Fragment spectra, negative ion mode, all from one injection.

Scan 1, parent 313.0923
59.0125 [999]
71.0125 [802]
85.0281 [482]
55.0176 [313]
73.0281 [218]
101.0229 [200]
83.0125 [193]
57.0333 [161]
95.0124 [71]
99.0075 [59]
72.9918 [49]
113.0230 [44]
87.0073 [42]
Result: Ion C14H17O8-, likely [M-H]- of C14H18O8; structure open.

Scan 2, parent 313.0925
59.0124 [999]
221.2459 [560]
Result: Ion formula C14H17O8-; adduct and structure open. A better scan would help confirm this.

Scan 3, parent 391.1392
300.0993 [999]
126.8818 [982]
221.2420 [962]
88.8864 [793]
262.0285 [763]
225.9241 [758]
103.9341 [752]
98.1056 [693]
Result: Ion formula C20H23O8-; adduct and structure open. Another ion of the same compound would help confirm this. Some main peaks are unassigned, so the spectrum may be mixed.

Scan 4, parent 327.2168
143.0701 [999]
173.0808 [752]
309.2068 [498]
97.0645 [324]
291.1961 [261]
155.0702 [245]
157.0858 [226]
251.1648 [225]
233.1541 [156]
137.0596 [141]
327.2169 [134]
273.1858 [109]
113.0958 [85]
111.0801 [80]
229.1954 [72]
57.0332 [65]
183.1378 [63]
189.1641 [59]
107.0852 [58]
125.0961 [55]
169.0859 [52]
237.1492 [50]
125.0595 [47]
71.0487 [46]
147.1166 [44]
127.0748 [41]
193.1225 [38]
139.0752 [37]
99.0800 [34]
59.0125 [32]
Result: Ion C18H31O5-, likely [M-H]- of C18H32O5; structure open.

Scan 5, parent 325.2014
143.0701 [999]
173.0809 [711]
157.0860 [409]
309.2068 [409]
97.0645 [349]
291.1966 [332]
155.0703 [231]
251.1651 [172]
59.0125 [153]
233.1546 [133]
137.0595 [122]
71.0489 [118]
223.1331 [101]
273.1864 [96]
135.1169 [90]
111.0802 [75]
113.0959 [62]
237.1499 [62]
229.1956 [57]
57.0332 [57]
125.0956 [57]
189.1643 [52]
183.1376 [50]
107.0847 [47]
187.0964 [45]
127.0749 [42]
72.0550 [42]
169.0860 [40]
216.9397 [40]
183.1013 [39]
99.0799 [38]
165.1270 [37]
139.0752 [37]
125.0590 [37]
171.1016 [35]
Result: Tentative composition C18H29O5-.

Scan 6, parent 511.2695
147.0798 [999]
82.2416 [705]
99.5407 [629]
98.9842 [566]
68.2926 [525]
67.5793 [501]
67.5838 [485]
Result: Ion formula C30H39O7-; adduct and structure open. A better scan would help confirm this. Some main peaks are unassigned, so the spectrum may be mixed.

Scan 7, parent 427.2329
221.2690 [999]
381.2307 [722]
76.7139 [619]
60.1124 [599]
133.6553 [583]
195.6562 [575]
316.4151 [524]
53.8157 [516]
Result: Ion formula C22H35O8-; adduct and structure open. A better scan would help confirm this. Some main peaks are unassigned, so the spectrum may be mixed.

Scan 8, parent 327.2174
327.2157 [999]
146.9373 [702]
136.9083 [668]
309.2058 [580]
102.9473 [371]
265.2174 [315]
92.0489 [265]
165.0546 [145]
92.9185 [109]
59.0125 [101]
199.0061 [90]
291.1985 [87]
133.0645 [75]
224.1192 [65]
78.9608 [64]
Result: Tentative composition C18H31O5-.

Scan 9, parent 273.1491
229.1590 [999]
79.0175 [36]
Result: Ion C17H21O3-, likely [M-H]- of C17H22O3; structure open.
Fragment ions: 229.1590: C16H21O- (loss of CO2)

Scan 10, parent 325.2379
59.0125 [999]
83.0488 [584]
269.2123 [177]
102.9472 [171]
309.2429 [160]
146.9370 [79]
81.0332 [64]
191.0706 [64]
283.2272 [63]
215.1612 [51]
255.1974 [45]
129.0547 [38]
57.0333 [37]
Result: Tentative composition C19H33O4-.

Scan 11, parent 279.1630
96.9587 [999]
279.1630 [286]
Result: Likely calcium adduct ion: CaC15H27O2-. A better scan would help confirm this.

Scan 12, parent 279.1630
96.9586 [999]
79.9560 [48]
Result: Likely calcium adduct ion: CaC15H27O2-.

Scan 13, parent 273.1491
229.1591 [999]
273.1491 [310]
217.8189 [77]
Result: Ion C17H21O3-, likely [M-H]- of C17H22O3; structure open. A better scan would help confirm this.
Fragment ions: 273.1491: C17H21O3- precursor; 229.1591: C16H21O- (loss of CO2)
Possible structures for C17H22O3 [M-H]- (probability): Cc1c(O)cc(C2C(C)C=CC3CCCCC32)oc1=O 0.27; none of these 0.73

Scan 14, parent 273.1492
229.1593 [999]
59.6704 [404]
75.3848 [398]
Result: Tentative composition C17H21O3-. A better scan would help confirm this.
Fragment ions: 229.1593: C16H21O- (loss of CO2)
Possible structures for C17H22O3 [M-H]- (probability): CC1(C(=O)O)CCCC2(C)C3=CC(=O)CCC3=CCC12 0.15; none of these 0.85
